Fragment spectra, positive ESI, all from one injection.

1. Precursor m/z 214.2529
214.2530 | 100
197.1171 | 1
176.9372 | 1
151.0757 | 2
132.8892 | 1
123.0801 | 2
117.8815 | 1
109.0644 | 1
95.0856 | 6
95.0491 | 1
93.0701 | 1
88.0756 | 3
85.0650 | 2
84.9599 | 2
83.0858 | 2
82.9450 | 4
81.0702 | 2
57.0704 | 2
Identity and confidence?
Ion formula C14H32N+; adduct and structure open. Retention 3.7 min.

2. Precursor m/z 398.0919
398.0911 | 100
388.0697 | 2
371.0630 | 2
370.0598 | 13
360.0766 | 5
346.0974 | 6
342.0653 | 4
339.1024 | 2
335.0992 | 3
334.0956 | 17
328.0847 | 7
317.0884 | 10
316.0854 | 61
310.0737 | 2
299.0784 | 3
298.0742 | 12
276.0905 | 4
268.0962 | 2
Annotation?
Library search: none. Tentative formulas, best first: C17H20NO8S+ 0.32. Losses from the precursor: C2H4 to 370.0598. Retention 3.6 min.

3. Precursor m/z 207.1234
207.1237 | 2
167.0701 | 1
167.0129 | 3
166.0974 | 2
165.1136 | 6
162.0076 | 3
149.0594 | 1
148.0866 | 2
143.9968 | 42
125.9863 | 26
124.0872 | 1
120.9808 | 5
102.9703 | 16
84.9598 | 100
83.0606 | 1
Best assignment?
Tentative composition C10H15N4O+. This spectrum alone may not be enough to confirm it. Much of the strong signal is not assigned to this ion. Retention 3.8 min.

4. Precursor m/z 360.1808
316.3043 | 2
268.0970 | 3
259.8198 | 2
247.8925 | 2
182.1200 | 2
164.0788 | 5
163.0753 | 100 = C10H11O2+
155.9213 | 3
149.0594 | 15 = C9H9O2+
130.9573 | 2
130.8685 | 2
124.0077 | 2
106.0374 | 3
105.0334 | 34 = C7H5O+
90.9766 | 4
51.0233 | 2
What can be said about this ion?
[M+NH4]+ of C20H22O5; best candidate, uncertain: Di(propylene glycol) dibenzoate, CC(COCC(C)OC(=O)c1ccccc1)OC(=O)c1ccccc1. Likely class: Benzene and substituted derivatives. Retention 3.9 min.
Ranked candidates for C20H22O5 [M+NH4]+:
- Di(propylene glycol) dibenzoate, CC(COCC(C)OC(=O)c1ccccc1)OC(=O)c1ccccc1, p=0.61
- 2-(2-benzoyloxypropoxy)propyl benzoate, CC(COC(=O)c1ccccc1)OCC(C)OC(=O)c1ccccc1, p=0.14
- 2-(1-benzoyloxypropan-2-yloxy)propyl benzoate, CC(COC(=O)c1ccccc1)OC(C)COC(=O)c1ccccc1, p=0.06
- 3-(3-benzoyloxypropoxy)propyl benzoate, O=C(OCCCOCCCOC(=O)c1ccccc1)c1ccccc1, p=0.04
- not listed, p=0.15

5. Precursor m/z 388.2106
286.1071 | 28 = C16H16NO4+
269.0979 | 6
268.0963 | 48
163.0761 | 12 = C10H11O2+
133.0860 | 6
89.0598 | 8
80.9481 | 11
74.0967 | 100 = C4H12N+
73.9627 | 6
72.9854 | 6
Which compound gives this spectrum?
Tentative composition C22H30NO5+. Retention 3.7 min.

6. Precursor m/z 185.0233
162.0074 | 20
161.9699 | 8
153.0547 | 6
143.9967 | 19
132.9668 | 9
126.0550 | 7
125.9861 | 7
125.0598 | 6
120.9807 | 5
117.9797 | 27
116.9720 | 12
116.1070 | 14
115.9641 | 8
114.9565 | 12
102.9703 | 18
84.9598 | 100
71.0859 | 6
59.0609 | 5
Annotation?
Reads as inorganic or metal-containing ion. Retention 3.8 min.

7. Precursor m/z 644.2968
315.1411 | 5
314.1378 | 26 = C18H20NO4+
287.1099 | 3
286.1068 | 17 = C16H16NO4+
269.0996 | 15
268.0964 | 100 = C16H14NO3+
What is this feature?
[2M+NH4]+ of C18H19NO4; best candidate, uncertain: Coumarin 314, CCOC(=O)c1cc2cc3c4c(c2oc1=O)CCCN4CCC3. Another ion of the same compound would help confirm this. Retention 3.6 min.

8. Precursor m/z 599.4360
561.0796 | 3
283.7552 | 3
175.1330 | 12 = C9H19O3+
117.0910 | 31 = C6H13O2+
64.9778 | 3
62.9220 | 2
59.0496 | 100 = C3H7O+
57.0340 | 12 = C3H5O+
What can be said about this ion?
[M+H]+ of C30H62O11, probably PPG (10), CC(O)COC(C)COC(C)COC(C)COC(C)COC(C)COC(C)COC(C)COC(C)COC(C)CO. Likely class: Organooxygen compounds. Retention 3.5 min.
Ranked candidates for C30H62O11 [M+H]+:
- PPG (10), CC(O)COC(C)COC(C)COC(C)COC(C)COC(C)COC(C)COC(C)COC(C)COC(C)CO, p=0.72
- CC(O)COC(C)COC(C)COC(C)COC(C)COCC(C)OCC(C)OCC(C)OCC(C)OCC(C)O, p=0.05
- not listed, p=0.23

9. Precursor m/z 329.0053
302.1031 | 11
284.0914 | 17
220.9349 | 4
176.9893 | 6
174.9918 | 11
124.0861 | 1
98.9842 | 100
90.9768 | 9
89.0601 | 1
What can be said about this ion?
Reads as inorganic or metal-containing ion. Retention 3.5 min.

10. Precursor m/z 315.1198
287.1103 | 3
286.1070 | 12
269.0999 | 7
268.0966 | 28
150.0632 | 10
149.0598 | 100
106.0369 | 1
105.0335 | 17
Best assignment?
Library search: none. No confident formula. Retention 3.9 min.

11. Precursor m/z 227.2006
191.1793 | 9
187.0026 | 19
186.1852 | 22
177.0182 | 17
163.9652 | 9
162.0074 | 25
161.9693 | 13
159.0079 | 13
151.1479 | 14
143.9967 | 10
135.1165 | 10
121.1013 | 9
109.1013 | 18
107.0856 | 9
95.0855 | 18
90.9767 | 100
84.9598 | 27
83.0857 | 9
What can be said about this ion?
Likely formula C14H26O2 ([M+H]+, ion C14H27O2+). Much of the strong signal is not assigned to this ion. Retention 3.7 min.

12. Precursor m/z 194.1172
194.1171 | 93 = C11H16NO2+ precursor
167.0703 | 100
149.0598 | 27 = C9H9O2+
139.0386 | 2
137.0961 | 2
136.0867 | 6
136.0471 | 2
135.0802 | 2
135.0440 | 43 = C8H7O2+
133.0856 | 7
130.0163 | 2
123.0805 | 15 = C8H11O+
121.0280 | 2
107.0488 | 5 = C7H7O+
95.0492 | 72 = C6H7O+
93.0698 | 3
89.0598 | 27
58.0656 | 14 = C3H8N+
What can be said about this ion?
Tentative composition C11H16NO2+. Retention 3.8 min.

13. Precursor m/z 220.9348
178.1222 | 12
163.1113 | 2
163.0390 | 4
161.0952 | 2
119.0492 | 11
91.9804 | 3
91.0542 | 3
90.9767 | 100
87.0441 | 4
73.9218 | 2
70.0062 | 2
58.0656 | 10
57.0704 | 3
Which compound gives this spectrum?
Reads as inorganic or metal-containing ion. This scan alone may not settle the call. Retention 3.8 min.

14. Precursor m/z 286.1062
286.1069 | 39 = C16H16NO4+ precursor
269.0998 | 20
268.0965 | 100 = C16H14NO3+
212.1071 | 2
Best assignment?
[M+H]+ of C16H15NO4, probably Coumarin 343, O=C(O)c1cc2cc3c4c(c2oc1=O)CCCN4CCC3. Likely class: Coumarins and derivatives. Retention 3.6 min.
Ranked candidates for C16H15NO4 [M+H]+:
- Coumarin 343, O=C(O)c1cc2cc3c4c(c2oc1=O)CCCN4CCC3, p=0.82
- not listed, p=0.18

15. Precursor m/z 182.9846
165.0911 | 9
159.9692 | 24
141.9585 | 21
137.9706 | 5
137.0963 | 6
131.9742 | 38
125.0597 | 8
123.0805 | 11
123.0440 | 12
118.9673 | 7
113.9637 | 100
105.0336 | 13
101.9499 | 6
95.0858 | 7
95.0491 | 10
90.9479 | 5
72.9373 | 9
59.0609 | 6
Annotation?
Reads as iron adduct ion (FeC5H7N2O2+). This scan alone may not settle the call. Retention 3.7 min.

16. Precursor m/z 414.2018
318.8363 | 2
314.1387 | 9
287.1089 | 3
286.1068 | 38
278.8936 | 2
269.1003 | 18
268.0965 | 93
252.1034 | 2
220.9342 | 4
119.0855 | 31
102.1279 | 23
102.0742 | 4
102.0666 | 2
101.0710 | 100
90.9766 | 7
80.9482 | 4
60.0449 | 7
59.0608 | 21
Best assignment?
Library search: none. Tentative formulas, best first: C22H28N3O5+ 0.39. By mass alone: 119.0855 C9H11+, 102.1279 C6H16N+, 101.0710 C4H9N2O+, 60.0449 C2H6NO+, 59.0608 C2H7N2+. Retention 3.7 min.

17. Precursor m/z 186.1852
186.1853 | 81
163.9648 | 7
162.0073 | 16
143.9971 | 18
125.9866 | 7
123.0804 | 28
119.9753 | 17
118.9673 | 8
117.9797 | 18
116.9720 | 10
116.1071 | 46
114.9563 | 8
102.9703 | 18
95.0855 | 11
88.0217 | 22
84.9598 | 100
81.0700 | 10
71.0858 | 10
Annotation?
Likely formula C11H23NO ([M+H]+, ion C11H24NO+). Much of the strong signal is not assigned to this ion. Retention 3.8 min.

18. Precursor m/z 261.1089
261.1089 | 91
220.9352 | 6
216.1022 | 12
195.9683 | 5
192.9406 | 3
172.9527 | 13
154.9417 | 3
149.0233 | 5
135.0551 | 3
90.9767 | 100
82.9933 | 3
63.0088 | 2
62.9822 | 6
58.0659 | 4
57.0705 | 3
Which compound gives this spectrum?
Ion formula C13H18NaO4+; adduct and structure open. Another ion of the same compound would help confirm this. Much of the strong signal is not assigned to this ion. Retention 3.7 min.

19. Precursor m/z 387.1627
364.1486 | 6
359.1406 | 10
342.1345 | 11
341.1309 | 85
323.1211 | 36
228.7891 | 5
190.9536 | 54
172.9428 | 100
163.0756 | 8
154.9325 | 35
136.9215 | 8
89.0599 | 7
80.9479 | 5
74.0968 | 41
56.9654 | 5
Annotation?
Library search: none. No confident formula. By mass alone: 89.0599 C4H9O2+, 74.0968 C4H12N+. Retention 3.9 min.

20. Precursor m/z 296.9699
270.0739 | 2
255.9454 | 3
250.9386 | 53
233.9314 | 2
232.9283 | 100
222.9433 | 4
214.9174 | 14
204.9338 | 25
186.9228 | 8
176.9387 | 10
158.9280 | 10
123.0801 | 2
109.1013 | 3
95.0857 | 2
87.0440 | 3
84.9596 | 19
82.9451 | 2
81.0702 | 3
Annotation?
Reads as inorganic or metal-containing ion. Retention 3.6 min.

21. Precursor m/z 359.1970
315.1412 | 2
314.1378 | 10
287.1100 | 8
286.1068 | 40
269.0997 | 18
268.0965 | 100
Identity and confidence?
Tentative composition C20H27N2O4+. Much of the strong signal is not assigned to this ion. Retention 3.6 min.

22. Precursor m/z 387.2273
315.1412 | 3
314.1378 | 10 = C18H20NO4+
287.1104 | 5
286.1068 | 28 = C16H16NO4+
269.0997 | 13
268.0965 | 68
75.1000 | 4
74.0967 | 100 = C4H12N+
Identity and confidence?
Likely formula C22H30N2O4 ([M+H]+, ion C22H31N2O4+). Retention 3.6 min.

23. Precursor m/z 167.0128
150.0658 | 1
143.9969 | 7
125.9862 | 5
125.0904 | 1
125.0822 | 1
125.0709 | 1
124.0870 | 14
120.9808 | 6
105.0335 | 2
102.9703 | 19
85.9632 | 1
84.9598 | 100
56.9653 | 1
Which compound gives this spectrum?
Reads as inorganic or metal-containing ion. Retention 3.7 min.

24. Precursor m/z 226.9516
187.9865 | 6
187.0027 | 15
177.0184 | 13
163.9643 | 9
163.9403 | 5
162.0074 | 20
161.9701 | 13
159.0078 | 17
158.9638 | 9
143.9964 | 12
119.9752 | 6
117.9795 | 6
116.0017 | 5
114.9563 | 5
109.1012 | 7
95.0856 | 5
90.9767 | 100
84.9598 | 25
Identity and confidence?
Reads as salt cluster ion (C3HO4F3Na3+). Retention 3.8 min.

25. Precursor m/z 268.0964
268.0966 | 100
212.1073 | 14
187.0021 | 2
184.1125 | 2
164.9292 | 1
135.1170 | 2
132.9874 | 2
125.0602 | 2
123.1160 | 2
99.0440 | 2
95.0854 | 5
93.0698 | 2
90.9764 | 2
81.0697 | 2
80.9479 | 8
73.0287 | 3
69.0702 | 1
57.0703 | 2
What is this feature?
Tentative composition C16H14NO3+. Retention 3.7 min.

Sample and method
Organism: Homo sapiens
Mass spectrometer: Q Exactive
Sample metadata: method: C18 reverse phase, positive ESI, Q Exactive; extract: ethanol-water (9:1)
Tags: SEED, untargeted metabolomics, fecal
Repository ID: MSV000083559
